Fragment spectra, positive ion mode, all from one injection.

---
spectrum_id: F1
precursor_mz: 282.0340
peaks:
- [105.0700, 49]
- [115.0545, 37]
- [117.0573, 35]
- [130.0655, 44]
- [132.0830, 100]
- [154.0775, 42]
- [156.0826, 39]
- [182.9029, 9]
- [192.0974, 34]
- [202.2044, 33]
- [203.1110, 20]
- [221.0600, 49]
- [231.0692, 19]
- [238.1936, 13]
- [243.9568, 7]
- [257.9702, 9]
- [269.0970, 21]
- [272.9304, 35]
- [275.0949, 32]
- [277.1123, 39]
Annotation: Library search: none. Ranked ion formulas (unconfirmed): C13H13ClNO2S+ (score 0.48, explains 54%). Retention time: 221 s.

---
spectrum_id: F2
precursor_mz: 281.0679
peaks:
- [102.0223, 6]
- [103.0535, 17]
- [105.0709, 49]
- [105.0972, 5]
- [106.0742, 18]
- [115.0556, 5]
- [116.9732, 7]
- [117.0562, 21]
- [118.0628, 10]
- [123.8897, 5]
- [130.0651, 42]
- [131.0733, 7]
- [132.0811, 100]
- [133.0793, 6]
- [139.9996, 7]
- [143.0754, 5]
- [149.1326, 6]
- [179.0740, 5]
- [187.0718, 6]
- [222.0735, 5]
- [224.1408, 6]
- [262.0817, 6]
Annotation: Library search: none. Ranked ion formulas (unconfirmed): C13H14ClN2O3+ (score 0.09, explains 80%). Retention time: 223 s.

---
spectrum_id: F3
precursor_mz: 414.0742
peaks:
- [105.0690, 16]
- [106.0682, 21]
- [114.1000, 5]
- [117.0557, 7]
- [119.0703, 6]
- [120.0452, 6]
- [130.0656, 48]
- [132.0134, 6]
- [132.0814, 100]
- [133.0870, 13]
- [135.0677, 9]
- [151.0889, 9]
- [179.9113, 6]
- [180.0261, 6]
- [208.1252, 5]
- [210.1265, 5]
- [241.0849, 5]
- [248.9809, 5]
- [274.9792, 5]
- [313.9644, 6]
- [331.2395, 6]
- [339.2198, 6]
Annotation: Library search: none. Ranked ion formulas (unconfirmed): C19H16N3O6S+ (score 0.20, explains 86%). Fragments with one fitting formula: 119.0703 C5H11O3+. Retention time: 231 s.

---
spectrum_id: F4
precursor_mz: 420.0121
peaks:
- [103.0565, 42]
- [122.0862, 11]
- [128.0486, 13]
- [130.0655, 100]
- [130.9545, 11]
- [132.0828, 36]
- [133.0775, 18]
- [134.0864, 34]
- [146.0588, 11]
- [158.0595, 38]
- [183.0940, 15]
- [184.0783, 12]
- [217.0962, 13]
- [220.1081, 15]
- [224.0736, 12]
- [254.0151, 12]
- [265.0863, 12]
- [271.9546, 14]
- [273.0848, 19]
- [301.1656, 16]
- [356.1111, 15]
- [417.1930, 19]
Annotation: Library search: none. No formula scored well. Retention time: 255 s.

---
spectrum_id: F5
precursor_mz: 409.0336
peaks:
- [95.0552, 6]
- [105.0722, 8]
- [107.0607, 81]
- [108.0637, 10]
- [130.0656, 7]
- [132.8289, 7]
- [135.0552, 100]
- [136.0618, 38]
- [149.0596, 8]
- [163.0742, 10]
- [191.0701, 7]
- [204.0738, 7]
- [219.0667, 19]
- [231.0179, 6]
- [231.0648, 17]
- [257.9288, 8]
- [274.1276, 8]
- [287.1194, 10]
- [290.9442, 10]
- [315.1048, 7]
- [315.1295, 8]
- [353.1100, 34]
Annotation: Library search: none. Ranked ion formulas (unconfirmed): C18H16BrF2N2O2+ (score 0.26, explains 82%). Retention time: 273 s.

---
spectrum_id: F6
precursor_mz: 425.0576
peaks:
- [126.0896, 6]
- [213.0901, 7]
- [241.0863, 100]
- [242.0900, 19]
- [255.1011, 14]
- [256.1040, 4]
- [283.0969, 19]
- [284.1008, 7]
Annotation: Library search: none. Ranked ion formulas (unconfirmed): C16H17N4O6S2+ (score 0.13, explains 100%). Retention time: 278 s.

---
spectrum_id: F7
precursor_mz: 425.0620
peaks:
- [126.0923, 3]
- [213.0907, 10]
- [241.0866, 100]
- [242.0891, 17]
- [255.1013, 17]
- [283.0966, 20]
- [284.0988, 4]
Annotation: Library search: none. Ranked ion formulas (unconfirmed): C17H17N2O9S+ (score 0.11, explains 100%). Retention time: 282 s.

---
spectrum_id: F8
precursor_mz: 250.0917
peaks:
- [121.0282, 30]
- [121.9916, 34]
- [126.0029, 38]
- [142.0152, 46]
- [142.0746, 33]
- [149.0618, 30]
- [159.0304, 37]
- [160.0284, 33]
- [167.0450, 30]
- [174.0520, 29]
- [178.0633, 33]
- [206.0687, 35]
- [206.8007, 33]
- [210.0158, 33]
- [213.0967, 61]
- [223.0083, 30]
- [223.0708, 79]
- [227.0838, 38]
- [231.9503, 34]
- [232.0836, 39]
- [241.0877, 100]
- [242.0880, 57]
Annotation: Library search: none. No formula scored well. Neutral losses: H2O to 232.0836, C3H9NO2 to 159.0304. Retention time: 282 s.

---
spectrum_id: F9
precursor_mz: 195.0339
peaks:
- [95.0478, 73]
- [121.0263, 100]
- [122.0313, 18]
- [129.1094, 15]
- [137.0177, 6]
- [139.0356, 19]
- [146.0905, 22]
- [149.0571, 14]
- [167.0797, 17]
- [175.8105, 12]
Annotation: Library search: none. Ranked ion formulas (unconfirmed): C7H7N4OS+ (score 0.47, explains 49%). Retention time: 327 s.

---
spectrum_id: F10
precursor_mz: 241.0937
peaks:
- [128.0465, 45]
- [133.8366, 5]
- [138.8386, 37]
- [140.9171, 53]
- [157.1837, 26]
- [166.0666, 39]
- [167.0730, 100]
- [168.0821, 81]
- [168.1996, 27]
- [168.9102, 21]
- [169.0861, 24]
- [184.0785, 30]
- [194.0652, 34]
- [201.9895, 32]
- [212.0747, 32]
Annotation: Tentative composition C14H13N2O2+. A better scan would help confirm this. Much of the strong signal is not assigned to this ion. Retention time: 331 s.

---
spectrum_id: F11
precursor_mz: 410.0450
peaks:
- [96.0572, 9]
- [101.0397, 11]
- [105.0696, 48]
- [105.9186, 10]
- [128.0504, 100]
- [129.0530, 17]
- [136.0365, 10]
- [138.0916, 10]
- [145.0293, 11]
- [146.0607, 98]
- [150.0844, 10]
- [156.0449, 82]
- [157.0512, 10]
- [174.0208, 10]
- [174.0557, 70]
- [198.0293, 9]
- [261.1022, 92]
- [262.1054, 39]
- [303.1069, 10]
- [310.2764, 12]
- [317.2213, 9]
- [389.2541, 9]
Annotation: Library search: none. Ranked ion formulas (unconfirmed): C16H16N3O6S2+ (score 0.10, explains 85%). Retention time: 341 s.

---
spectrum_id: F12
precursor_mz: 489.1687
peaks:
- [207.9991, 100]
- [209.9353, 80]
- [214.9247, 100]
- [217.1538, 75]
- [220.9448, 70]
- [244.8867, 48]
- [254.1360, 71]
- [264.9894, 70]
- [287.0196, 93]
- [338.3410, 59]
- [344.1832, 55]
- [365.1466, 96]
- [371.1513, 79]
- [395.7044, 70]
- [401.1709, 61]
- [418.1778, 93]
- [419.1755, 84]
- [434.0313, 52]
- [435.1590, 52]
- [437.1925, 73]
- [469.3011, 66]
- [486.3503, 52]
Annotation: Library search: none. Ranked ion formulas (unconfirmed): C22H31ClKN4O4+ (score 0.34, explains 78%). Retention time: 352 s.

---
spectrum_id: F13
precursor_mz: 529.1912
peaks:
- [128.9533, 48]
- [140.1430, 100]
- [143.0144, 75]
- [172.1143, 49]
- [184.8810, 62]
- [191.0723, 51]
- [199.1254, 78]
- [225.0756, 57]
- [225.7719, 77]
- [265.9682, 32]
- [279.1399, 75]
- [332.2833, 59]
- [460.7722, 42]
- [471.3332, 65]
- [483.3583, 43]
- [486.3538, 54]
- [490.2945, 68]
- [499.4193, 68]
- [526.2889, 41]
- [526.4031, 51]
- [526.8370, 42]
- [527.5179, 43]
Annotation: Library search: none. No formula scored well. Fragments with one fitting formula: 140.1430 C9H18N+. Retention time: 450 s.

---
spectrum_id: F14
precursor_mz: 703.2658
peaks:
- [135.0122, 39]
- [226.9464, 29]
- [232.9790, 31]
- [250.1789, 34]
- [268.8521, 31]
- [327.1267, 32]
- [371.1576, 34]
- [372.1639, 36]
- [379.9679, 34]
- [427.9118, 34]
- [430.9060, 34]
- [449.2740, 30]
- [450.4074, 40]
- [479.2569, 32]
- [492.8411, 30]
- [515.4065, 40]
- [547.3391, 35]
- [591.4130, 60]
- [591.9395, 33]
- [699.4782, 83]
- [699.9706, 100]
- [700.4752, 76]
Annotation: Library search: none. No formula scored well. Retention time: 459 s.

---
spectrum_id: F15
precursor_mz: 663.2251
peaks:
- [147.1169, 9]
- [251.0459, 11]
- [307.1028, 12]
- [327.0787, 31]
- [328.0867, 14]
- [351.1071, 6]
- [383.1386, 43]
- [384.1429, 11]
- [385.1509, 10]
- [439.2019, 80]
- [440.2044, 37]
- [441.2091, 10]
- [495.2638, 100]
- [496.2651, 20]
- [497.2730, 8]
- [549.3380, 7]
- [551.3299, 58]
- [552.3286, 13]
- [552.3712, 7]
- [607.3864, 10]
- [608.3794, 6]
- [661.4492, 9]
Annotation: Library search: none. No formula scored well. Retention time: 517 s.

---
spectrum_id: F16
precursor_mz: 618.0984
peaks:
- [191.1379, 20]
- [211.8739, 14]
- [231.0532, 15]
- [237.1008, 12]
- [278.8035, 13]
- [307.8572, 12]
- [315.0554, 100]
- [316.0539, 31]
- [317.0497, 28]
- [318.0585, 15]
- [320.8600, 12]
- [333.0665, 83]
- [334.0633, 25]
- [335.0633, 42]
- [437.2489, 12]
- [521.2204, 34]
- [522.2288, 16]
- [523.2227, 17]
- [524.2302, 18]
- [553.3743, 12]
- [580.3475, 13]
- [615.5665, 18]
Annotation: Tentative composition C29H27Cl3N3O6+. A better scan would help confirm this. Confidence 0.72. Retention time: 540 s.
Chance of each structure for C29H26Cl3N3O6 [M+H]+: 0.13 CC(C)(O)c1onc(-c2c(Cl)cccc2Cl)c1COc1ccc(C2(O)CCN(c3ccc(C(=O)O)cn3)C2)c(Cl)c1 | 0.11 CC(C)(O)c1onc(-c2cccc(Cl)c2Cl)c1COc1ccc(C2(O)CCN(c3ccc(C(=O)O)cn3)C2)c(Cl)c1 | 0.76 none of these

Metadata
Acquired on: maXis
Preparation in this study: Compounds diluted from 10 mM DMSO stock to 10 µM in methanol; Kinetex C18 column, 7 min water-acetonitrile gradient with 0.1% formic acid; maXis qTOF, positive ESI, data-dependent MS/MS.
Sample: method: Bruker maXis qTOF, positive ESI, C18 reversed phase LC-MS/MS; material: natural product library compound MLS001158092; run type: standard
Dataset: NIH Natural Products Library
